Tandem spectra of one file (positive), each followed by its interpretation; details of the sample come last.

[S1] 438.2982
m=81.070 h=16 C6H9+
m=84.081 h=13 C5H10N+
m=95.086 h=25 C7H11+
m=107.086 h=15 C8H11+
m=109.102 h=19 C8H13+
m=119.086 h=12 C9H11+
m=121.102 h=23 C9H13+
m=133.102 h=14 C10H13+
m=145.102 h=11 C11H13+
m=149.133 h=12 C11H17+
m=159.117 h=13 C12H15+
m=177.164 h=19 C13H21+
m=189.164 h=12 C14H21+
m=266.285 h=100 C18H36N+
m=267.288 h=21
m=284.295 h=47 C18H38NO+
m=420.288 h=19 C21H43NO5P+ (H2O lost)
m=438.298 h=23 C21H45NO6P+ (precursor)
ID: Likely the lipid LPE O-16:1 (C21H44NO6P, [M+H]+). Estimated probability 0.88. It comes off at 5.2 min.

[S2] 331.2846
m=55.055 h=36 C4H7+
m=67.055 h=33 C5H7+
m=69.070 h=99 C5H9+
m=81.070 h=73 C6H9+
m=83.086 h=87 C6H11+
m=95.086 h=79 C7H11+
m=97.101 h=100 C7H13+
m=107.086 h=29 C8H11+
m=109.102 h=53 C8H13+
m=111.117 h=40 C8H15+
m=121.102 h=44 C9H13+
m=123.117 h=26 C9H15+
m=133.102 h=29 C10H13+
m=135.117 h=38 C10H15+
m=149.133 h=39 C11H17+
m=208.097 h=69
m=245.227 h=42 C18H29+ (CH10O4 lost)
m=263.237 h=47 C18H31O+ (CH8O3 lost)
ID: Tentatively methyl 10,18-dihydroxyoctadecanoate, COC(=O)CCCCCCCCC(O)CCCCCCCCO or a related isomer (C19H38O4, [M+H]+). Estimated probability 0.51. It comes off at 5.0 min.
Structure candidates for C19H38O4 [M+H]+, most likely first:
- methyl 9,18-dihydroxyoctadecanoate, COC(=O)CCCCCCCC(O)CCCCCCCCCO: 0.18
- methyl 10,18-dihydroxyoctadecanoate, COC(=O)CCCCCCCCC(O)CCCCCCCCO: 0.16
- methyl 9,10-dihydroxyoctadecanoate, CCCCCCCCC(O)C(O)CCCCCCCC(=O)OC: 0.04
- other: 0.62

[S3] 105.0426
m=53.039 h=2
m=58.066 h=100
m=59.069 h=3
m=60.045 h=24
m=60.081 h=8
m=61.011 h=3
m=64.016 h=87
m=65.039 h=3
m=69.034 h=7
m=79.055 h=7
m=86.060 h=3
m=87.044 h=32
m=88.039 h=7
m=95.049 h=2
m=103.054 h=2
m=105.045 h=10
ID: Composition C4H6N2Na+; not identified further. This ion alone may not settle the call. It comes off at 5.1 min.

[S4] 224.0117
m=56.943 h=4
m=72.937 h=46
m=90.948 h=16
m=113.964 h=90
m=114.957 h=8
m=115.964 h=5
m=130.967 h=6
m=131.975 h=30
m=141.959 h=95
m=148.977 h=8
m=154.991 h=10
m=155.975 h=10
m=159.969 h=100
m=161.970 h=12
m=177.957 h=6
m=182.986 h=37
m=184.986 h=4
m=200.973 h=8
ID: Likely inorganic or metal-containing ion. Estimated probability 0.80. It comes off at 5.1 min.

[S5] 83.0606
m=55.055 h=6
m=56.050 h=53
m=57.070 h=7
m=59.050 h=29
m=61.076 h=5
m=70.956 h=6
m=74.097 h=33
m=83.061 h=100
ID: Tentatively Fomepizole, Cc1cn[nH]c1 (C4H6N2, [M+H]+). It comes off at 5.0 min.

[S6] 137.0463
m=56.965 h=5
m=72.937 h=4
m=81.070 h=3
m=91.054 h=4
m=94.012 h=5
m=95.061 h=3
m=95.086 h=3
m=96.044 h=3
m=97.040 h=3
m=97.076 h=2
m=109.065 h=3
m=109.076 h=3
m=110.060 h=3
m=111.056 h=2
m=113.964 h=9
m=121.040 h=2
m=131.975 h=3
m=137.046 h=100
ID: Ion formula probably C5H5N4O+. A better scan would help confirm this. It comes off at 5.0 min.

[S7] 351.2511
m=57.070 h=1
m=67.055 h=1
m=69.070 h=1
m=81.070 h=2 C6H9+
m=83.086 h=1
m=95.086 h=2 C7H11+
m=109.101 h=1 C8H13+
m=111.044 h=1
m=121.102 h=1
m=123.044 h=32 C7H7O2+
m=124.048 h=2
m=137.060 h=1
m=149.060 h=1
m=163.075 h=1
m=305.248 h=1
m=333.243 h=14
m=334.246 h=4
m=351.251 h=100 C19H36NaO4+ (precursor)
ID: Likely formula C19H36O4 ([M+Na]+, ion C19H36NaO4+). This ion alone may not settle the call. Estimated probability 0.88. It comes off at 5.1 min.

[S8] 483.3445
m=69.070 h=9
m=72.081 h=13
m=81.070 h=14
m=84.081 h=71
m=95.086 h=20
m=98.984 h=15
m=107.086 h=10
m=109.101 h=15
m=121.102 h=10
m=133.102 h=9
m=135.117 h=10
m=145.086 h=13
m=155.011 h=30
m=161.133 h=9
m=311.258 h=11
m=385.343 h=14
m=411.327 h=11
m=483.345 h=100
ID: Fragments with one fitting formula: 161.133 C12H17+, 145.086 C7H13O3+, 135.117 C10H15+, 133.102 C10H13+, 121.102 C9H13+, 109.101 C8H13+, 107.086 C8H11+, 95.086 C7H11+, 84.081 C5H10N+, 81.070 C6H9+, 72.081 C4H10N+, 69.070 C5H9+. Often a marker: 84.081 (lysine or pipecolate immonium); isomers are possible. It comes off at 5.1 min.

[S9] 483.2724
m=57.070 h=11 C4H9+
m=67.055 h=11 C5H7+
m=69.070 h=13 C5H9+
m=81.070 h=21 C6H9+
m=83.086 h=13 C6H11+
m=95.086 h=23 C7H11+
m=97.101 h=11 C7H13+
m=98.984 h=11 H4O4P+
m=104.107 h=12
m=109.102 h=14 C8H13+
m=121.102 h=12 C9H13+
m=135.117 h=10 C10H15+
m=155.011 h=19 C3H8O5P+
m=184.074 h=11 C9H12O4+•
m=285.243 h=28 C17H33O3+
m=311.258 h=100 C19H35O3+
m=312.262 h=26
m=411.326 h=15
ID: Likely formula C22H43O9P ([M+H]+, ion C22H44O9P+). Likely class: Glycerophospholipids. Estimated probability 0.98. It comes off at 5.0 min.

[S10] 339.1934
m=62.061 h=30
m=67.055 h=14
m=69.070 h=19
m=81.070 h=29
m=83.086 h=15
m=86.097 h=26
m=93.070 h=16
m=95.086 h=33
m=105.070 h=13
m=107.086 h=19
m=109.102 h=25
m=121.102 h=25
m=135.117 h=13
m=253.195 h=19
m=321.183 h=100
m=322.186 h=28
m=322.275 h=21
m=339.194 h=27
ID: Neutral losses: H2O to 321.183. Fragments with one fitting formula: 135.117 C10H15+, 121.102 C9H13+, 109.102 C8H13+, 107.086 C8H11+, 105.070 C8H9+, 95.086 C7H11+, 93.070 C7H9+, 86.097 C5H12N+, 83.086 C6H11+, 81.070 C6H9+, 69.070 C5H9+, 67.055 C5H7+, 62.061 C2H8NO+. Often a marker: 86.097 (leucine or isoleucine immonium); isomers are possible. It comes off at 5.0 min.

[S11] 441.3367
m=81.070 h=31 C6H9+
m=95.086 h=53 C7H11+
m=98.984 h=38
m=107.086 h=37 C8H11+
m=109.101 h=36 C8H13+
m=119.086 h=36 C9H11+
m=121.102 h=41 C9H13+
m=133.102 h=36 C10H13+
m=135.117 h=29 C10H15+
m=147.117 h=34 C11H15+
m=155.011 h=100
m=161.133 h=29 C12H17+
m=173.133 h=30 C13H17+
m=175.149 h=32 C13H19+
m=177.164 h=44 C13H21+
m=187.149 h=28 C14H19+
m=189.164 h=33 C14H21+
m=201.165 h=33 C15H21+
ID: Ion formula probably C29H45O3+. A better scan would help confirm this. Estimated probability 0.82. It comes off at 5.1 min.

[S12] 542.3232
m=67.055 h=2
m=81.070 h=3
m=86.097 h=20 C5H12N+
m=95.086 h=3
m=104.107 h=100 C5H14NO+
m=105.111 h=5
m=146.982 h=17 C2H5NaO4P+
m=184.074 h=12
m=337.274 h=3
m=483.249 h=24 C23H41NaO7P+ (C3H9N lost)
m=484.252 h=8
m=542.324 h=5 C26H50NNaO7P+ (precursor)
ID: Likely formula C26H50NO7P ([M+Na]+, ion C26H50NNaO7P+). Likely class: Glycerophospholipids. Estimated probability 0.96. It comes off at 5.1 min.

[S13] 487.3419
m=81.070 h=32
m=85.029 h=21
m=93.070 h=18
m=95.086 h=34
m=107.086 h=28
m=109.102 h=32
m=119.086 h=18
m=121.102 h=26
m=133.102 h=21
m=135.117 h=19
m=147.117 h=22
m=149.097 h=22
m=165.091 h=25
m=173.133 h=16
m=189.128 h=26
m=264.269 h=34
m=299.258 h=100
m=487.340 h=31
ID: Fragments with one fitting formula: 173.133 C13H17+, 149.097 C10H13O+, 147.117 C11H15+, 135.117 C10H15+, 133.102 C10H13+, 121.102 C9H13+, 119.086 C9H11+, 109.102 C8H13+, 107.086 C8H11+, 95.086 C7H11+, 93.070 C7H9+, 85.029 C4H5O2+, 81.070 C6H9+. It comes off at 5.0 min.

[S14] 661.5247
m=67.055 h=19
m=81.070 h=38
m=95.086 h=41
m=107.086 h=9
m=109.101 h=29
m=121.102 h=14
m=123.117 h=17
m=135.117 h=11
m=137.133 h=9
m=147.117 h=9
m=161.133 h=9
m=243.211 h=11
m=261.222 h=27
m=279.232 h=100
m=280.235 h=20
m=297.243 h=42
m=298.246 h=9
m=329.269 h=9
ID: Tentative formulas, best first: C37H73O9+, score 0.75. If right, neutral C37H72O9, [M+H]+. If C37H73O9+: fragment formulas: 329.269 C19H37O4+, 297.243 C18H33O3+, 279.232 C18H31O2+, 261.222 C18H29O+, 243.211 C18H27+, 161.133 C12H17+, 147.117 C11H15+, 137.133 C10H17+, 135.117 C10H15+, 123.117 C9H15+, 121.102 C9H13+, 109.101 C8H13+, 107.086 C8H11+, 95.086 C7H11+, 81.070 C6H9+, 67.055 C5H7+. It comes off at 5.2 min.

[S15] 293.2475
m=67.055 h=62 C5H7+
m=69.070 h=15 C5H9+
m=79.054 h=13 C6H7+
m=81.070 h=100 C6H9+
m=83.086 h=13 C6H11+
m=93.070 h=16 C7H9+
m=95.086 h=90 C7H11+
m=97.101 h=13 C7H13+
m=107.086 h=19 C8H11+
m=109.101 h=52 C8H13+
m=121.102 h=24 C9H13+
m=123.117 h=26 C9H15+
m=133.102 h=14 C10H13+
m=135.117 h=17 C10H15+
m=147.117 h=19 C11H15+
m=161.133 h=14 C12H17+
m=243.211 h=13 C18H27+ (CH6O2 lost)
m=261.222 h=12 C18H29O+ (CH4O lost)
ID: Tentatively the lipid FA 18:3 methyl ester (C19H32O2, [M+H]+). Estimated probability 0.83. It comes off at 5.2 min.

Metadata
Organism: Mus musculus
Acquired on: Q-Exactive
Study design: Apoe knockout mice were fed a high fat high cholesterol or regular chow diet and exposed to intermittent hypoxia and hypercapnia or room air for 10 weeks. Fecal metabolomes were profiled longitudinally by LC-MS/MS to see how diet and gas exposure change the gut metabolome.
Genotype: Apoe knockout
Material: feces
Study: ApoEKO IHC mousegut
Repository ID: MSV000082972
